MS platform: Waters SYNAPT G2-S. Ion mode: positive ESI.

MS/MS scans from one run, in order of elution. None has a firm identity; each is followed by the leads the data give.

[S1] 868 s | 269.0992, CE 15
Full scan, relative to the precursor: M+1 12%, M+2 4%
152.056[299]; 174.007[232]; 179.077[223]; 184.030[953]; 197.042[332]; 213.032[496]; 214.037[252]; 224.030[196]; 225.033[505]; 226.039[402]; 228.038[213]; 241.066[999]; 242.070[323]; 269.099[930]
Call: [M+H]+ of C17H16OS; best candidate, uncertain: 2,4-Diethyl-thioxanthen-9-one, CCc1cc(CC)c2sc3ccccc3c(=O)c2c1. Some main peaks are unassigned, so the spectrum may be mixed.

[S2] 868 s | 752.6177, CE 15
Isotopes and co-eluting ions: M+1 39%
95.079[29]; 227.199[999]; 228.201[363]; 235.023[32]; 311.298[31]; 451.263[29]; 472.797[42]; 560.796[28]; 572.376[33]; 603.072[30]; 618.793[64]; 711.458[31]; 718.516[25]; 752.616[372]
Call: Formula candidates: C41H87NO8P+ (42% of fragment height). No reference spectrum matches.

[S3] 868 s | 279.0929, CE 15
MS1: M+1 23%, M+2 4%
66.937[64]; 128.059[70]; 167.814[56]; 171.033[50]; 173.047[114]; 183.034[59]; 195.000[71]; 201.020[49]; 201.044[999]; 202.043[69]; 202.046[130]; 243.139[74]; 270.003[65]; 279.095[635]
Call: [M+H]+ of C18H15OP; best candidate, uncertain: Triphenylphosphine oxide, O=P(c1ccccc1)(c1ccccc1)c1ccccc1. Likely class: Benzene and substituted derivatives. Estimated probability 0.62.
Chance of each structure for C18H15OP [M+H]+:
Triphenylphosphine oxide, O=P(c1ccccc1)(c1ccccc1)c1ccccc1 (0.62)
something else (0.38)
Assigned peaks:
201.044 C12H10OP+ (C6H6 lost)
279.095 precursor

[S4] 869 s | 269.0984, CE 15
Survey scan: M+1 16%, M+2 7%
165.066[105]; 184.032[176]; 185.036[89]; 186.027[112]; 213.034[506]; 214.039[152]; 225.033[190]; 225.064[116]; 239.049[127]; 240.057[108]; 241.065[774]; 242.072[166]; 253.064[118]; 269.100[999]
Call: [M+H]+ of C17H16OS; best candidate, uncertain: 2,4-Diethyl-thioxanthen-9-one, CCc1cc(CC)c2sc3ccccc3c(=O)c2c1. Likely class: Benzothiophenes. Estimated probability 0.54.
Chance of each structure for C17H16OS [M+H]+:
2,4-Diethyl-thioxanthen-9-one, CCc1cc(CC)c2sc3ccccc3c(=O)c2c1 (0.54)
1,4-diethylthioxanthen-9-one, CCc1ccc(CC)c2c(=O)c3ccccc3sc12 (0.06)
1,3-diethylthioxanthen-9-one, CCc1cc(CC)c2c(=O)c3ccccc3sc2c1 (0.05)
something else (0.35)
Assigned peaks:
213.034 C13H9OS+ (C4H8 lost)
239.049 C15H11OS+ (C2H6 lost)
241.065 C15H13OS+ (C2H4 lost)
269.100 precursor

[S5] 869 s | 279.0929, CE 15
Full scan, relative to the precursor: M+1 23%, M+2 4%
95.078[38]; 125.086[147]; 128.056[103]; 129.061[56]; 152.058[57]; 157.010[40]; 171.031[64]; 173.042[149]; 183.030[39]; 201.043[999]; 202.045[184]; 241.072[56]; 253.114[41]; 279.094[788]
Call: Likely Triphenylphosphine oxide, O=P(c1ccccc1)(c1ccccc1)c1ccccc1 (C18H15OP, [M+H]+). Likely class: Benzene and substituted derivatives. Estimated probability 0.71.
Chance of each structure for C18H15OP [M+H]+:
Triphenylphosphine oxide, O=P(c1ccccc1)(c1ccccc1)c1ccccc1 (0.71)
something else (0.29)
Assigned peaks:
201.043 C12H10OP+ (piece *P(=O)(c1ccccc1)c1ccccc1)
279.094 precursor

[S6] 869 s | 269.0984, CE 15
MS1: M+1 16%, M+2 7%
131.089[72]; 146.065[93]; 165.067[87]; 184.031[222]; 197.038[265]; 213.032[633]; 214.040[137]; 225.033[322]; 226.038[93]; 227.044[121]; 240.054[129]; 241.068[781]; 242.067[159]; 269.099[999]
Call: Best ion formula, uncertain: C17H17OS+. This scan alone may not settle the call. Some main peaks are unassigned, so the spectrum may be mixed.

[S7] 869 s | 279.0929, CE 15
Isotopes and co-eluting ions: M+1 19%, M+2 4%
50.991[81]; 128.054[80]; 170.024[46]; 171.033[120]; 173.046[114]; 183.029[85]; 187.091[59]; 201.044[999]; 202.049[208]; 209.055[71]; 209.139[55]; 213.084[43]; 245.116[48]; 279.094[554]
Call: [M+H]+ of C18H15OP; best candidate, uncertain: Triphenylphosphine oxide, O=P(c1ccccc1)(c1ccccc1)c1ccccc1. Likely class: Benzene and substituted derivatives. Estimated probability 0.62.
Chance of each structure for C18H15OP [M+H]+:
Triphenylphosphine oxide, O=P(c1ccccc1)(c1ccccc1)c1ccccc1 (0.62)
something else (0.38)
Assigned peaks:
201.044 C12H10OP+ (C6H6 lost)
279.094 precursor

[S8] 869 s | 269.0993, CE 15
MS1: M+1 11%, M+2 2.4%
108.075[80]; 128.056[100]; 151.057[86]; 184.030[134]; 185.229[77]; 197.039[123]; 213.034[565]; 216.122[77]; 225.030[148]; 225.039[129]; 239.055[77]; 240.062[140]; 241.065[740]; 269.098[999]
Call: [M+H]+ of C17H16OS; best candidate, uncertain: 2,4-Diethyl-thioxanthen-9-one, CCc1cc(CC)c2sc3ccccc3c(=O)c2c1. Likely class: Benzothiophenes. Estimated probability 0.54.
Chance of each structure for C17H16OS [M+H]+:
2,4-Diethyl-thioxanthen-9-one, CCc1cc(CC)c2sc3ccccc3c(=O)c2c1 (0.54)
1,2-diethylthioxanthen-9-one, CCc1ccc2sc3ccccc3c(=O)c2c1CC (0.05)
1,4-diethylthioxanthen-9-one, CCc1ccc(CC)c2c(=O)c3ccccc3sc12 (0.04)
something else (0.37)
Assigned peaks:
151.057 C9H11S+
197.039 C13H9S+ (C4H8O lost)
213.034 C13H9OS+ (C4H8 lost)
241.065 C15H13OS+ (C2H4 lost)
269.098 precursor

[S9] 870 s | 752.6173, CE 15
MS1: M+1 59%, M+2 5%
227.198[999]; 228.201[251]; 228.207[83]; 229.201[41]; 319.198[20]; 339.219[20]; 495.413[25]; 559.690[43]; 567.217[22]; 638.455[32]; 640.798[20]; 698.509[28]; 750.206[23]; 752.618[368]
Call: Formula candidates: C41H87NO8P+ (59% of fragment height). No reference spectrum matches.

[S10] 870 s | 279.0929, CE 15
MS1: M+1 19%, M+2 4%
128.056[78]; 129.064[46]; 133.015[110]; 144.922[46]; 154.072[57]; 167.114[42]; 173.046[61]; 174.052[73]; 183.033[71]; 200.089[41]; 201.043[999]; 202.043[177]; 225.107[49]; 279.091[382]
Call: [M+H]+ of C18H15OP; best candidate, uncertain: Triphenylphosphine oxide, O=P(c1ccccc1)(c1ccccc1)c1ccccc1. Some main peaks are unassigned, so the spectrum may be mixed.

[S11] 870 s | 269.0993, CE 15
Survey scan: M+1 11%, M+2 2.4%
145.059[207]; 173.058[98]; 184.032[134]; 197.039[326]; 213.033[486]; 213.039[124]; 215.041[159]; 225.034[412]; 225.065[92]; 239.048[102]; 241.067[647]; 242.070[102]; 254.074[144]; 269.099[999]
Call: Likely 2,4-Diethyl-thioxanthen-9-one, CCc1cc(CC)c2sc3ccccc3c(=O)c2c1 or a close isomer (C17H16OS, [M+H]+).

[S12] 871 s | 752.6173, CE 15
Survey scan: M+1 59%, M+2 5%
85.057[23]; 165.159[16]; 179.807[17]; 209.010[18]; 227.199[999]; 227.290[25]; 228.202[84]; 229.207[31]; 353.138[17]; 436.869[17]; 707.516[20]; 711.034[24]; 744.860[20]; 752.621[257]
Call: Formula candidates: C41H87NO8P+ (56% of fragment height). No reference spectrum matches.

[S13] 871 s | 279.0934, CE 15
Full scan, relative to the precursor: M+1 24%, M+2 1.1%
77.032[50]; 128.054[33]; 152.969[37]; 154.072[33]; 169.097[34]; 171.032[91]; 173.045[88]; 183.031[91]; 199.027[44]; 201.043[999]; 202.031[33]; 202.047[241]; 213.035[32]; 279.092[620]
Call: [M+H]+ of C18H15OP; best candidate, uncertain: Triphenylphosphine oxide, O=P(c1ccccc1)(c1ccccc1)c1ccccc1. Likely class: Benzene and substituted derivatives. This scan alone may not settle the call. Estimated probability 0.70.
Chance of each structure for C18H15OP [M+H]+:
Triphenylphosphine oxide, O=P(c1ccccc1)(c1ccccc1)c1ccccc1 (0.70)
something else (0.30)
Assigned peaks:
201.043 C12H10OP+ (C6H6 lost)
279.092 precursor

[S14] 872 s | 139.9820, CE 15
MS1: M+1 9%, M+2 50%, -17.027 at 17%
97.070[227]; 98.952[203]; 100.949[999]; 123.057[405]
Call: Reads as inorganic or metal-containing ion. This scan alone may not settle the call. Estimated probability 0.78.

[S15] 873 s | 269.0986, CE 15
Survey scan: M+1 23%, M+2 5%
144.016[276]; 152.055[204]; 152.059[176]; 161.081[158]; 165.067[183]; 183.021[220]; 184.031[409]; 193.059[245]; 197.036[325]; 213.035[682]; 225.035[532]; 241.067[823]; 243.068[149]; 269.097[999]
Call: [M+H]+ of C17H16OS; best candidate, uncertain: 2,4-Diethyl-thioxanthen-9-one, CCc1cc(CC)c2sc3ccccc3c(=O)c2c1. Some main peaks are unassigned, so the spectrum may be mixed.
